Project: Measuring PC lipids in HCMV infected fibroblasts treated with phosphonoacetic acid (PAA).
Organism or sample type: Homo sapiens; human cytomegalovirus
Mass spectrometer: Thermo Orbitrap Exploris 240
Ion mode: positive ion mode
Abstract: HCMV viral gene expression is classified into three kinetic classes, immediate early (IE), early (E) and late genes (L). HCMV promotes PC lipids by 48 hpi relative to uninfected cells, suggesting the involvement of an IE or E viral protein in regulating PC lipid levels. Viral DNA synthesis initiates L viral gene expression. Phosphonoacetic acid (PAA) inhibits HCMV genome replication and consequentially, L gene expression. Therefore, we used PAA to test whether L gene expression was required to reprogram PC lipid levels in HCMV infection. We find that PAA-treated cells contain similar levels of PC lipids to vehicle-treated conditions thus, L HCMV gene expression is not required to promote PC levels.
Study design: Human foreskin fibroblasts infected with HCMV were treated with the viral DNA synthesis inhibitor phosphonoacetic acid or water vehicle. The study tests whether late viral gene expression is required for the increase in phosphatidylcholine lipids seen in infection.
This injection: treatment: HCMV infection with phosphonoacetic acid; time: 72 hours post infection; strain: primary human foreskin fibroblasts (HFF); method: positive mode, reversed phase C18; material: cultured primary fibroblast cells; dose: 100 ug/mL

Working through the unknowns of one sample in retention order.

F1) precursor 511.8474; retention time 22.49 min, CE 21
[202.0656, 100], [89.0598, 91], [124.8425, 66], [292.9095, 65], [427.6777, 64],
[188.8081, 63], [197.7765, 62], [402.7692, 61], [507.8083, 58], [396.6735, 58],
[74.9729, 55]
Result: Reads as inorganic or metal-containing ion. Confidence 0.65.

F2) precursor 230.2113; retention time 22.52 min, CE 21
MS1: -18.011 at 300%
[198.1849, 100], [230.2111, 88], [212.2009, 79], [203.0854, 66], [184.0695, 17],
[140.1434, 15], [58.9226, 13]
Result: Ion formula probably C13H28NO2+. Confidence 0.78.

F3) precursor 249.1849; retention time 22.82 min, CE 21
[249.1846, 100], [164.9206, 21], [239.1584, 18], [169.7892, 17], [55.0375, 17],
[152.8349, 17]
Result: Ion formula probably C16H25O2+.

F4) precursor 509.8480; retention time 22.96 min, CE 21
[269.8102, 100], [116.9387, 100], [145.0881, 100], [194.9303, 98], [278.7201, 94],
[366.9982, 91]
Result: Reads as inorganic or metal-containing ion. Confidence 0.65.

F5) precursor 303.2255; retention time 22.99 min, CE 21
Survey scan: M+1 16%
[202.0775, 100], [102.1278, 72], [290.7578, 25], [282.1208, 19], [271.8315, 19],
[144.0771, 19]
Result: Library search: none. No confident formula.

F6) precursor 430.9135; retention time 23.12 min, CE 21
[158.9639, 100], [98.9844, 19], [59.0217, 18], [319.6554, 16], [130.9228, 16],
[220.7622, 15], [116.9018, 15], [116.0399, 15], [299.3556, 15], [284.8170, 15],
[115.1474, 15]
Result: Reads as inorganic or metal-containing ion. Confidence 0.65. The spectrum may be mixed.

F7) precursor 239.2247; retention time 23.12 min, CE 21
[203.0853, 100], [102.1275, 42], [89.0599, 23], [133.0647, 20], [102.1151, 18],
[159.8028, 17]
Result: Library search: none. No confident formula. The spectrum may be mixed.

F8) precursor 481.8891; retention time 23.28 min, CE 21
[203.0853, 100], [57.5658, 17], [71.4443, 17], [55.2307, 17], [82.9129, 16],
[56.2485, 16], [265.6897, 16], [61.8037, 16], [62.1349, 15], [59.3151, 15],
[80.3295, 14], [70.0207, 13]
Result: Reads as inorganic or metal-containing ion. A better scan would help confirm this. Confidence 0.78.

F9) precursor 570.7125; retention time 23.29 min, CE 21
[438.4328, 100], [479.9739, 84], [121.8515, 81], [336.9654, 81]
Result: Reads as inorganic or metal-containing ion. Confidence 0.65.

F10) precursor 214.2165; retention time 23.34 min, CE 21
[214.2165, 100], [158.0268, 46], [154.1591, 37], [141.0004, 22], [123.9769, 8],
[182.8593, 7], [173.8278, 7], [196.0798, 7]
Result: Ion formula probably C13H28NO+.

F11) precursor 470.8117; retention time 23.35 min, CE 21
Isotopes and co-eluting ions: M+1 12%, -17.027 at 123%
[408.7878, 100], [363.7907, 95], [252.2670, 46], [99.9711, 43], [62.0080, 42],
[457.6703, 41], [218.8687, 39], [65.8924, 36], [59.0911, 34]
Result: Reads as inorganic or metal-containing ion. Confidence 0.65.

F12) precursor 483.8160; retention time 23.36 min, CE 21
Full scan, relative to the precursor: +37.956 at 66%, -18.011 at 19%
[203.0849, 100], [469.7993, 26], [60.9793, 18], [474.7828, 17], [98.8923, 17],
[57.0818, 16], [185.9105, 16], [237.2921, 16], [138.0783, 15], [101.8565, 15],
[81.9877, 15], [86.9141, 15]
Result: Reads as inorganic or metal-containing ion. Confidence 0.65.

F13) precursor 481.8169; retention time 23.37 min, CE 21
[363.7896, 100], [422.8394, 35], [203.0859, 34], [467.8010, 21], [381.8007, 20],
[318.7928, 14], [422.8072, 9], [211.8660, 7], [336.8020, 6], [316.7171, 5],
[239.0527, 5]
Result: Reads as inorganic or metal-containing ion. Confidence 0.80. The spectrum may be mixed.

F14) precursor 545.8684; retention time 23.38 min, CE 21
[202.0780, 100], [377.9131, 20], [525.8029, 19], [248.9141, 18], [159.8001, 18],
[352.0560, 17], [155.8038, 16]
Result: Reads as inorganic or metal-containing ion. Confidence 0.65.

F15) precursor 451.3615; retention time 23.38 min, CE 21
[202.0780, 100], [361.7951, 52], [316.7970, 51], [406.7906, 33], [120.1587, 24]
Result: Ion formula probably C27H48NO4+. The selected precursor is its M+1 isotope peak. The spectrum may be mixed.

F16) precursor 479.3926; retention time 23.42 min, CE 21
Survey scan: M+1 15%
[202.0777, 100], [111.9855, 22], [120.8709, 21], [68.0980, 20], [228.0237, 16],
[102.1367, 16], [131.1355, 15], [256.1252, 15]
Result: Ion formula probably C29H52NO4+. The selected precursor is its M+1 isotope peak.

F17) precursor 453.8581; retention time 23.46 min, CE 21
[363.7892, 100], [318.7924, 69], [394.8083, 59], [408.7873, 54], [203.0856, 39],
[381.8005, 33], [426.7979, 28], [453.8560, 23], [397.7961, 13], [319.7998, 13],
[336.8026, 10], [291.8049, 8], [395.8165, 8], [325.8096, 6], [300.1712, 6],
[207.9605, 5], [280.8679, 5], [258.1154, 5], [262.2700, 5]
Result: Reads as inorganic or metal-containing ion. Confidence 0.80. The spectrum may be mixed.

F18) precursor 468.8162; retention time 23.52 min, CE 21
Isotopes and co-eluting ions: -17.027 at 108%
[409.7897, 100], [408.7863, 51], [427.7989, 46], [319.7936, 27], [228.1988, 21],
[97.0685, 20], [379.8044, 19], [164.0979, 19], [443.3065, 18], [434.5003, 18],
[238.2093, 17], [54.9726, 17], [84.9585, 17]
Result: Reads as inorganic or metal-containing ion. Confidence 0.65.

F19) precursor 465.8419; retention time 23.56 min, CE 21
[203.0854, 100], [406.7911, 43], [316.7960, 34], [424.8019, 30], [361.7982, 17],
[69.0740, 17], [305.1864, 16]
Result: Reads as inorganic or metal-containing ion. A better scan would help confirm this. Confidence 0.78.

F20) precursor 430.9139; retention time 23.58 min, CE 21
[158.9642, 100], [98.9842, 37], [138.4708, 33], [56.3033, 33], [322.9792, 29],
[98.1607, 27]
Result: Reads as inorganic or metal-containing ion. A better scan would help confirm this. Confidence 0.78. The spectrum may be mixed.

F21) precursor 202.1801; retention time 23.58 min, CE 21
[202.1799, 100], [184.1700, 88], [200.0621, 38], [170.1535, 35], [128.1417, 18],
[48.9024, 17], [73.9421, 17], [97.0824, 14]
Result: Ion formula C11H24NO2+; adduct and structure open. A better scan would help confirm this. Confidence 0.98.

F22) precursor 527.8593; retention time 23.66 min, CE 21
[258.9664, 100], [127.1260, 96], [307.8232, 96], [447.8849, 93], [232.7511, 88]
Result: Reads as inorganic or metal-containing ion. Confidence 0.65.
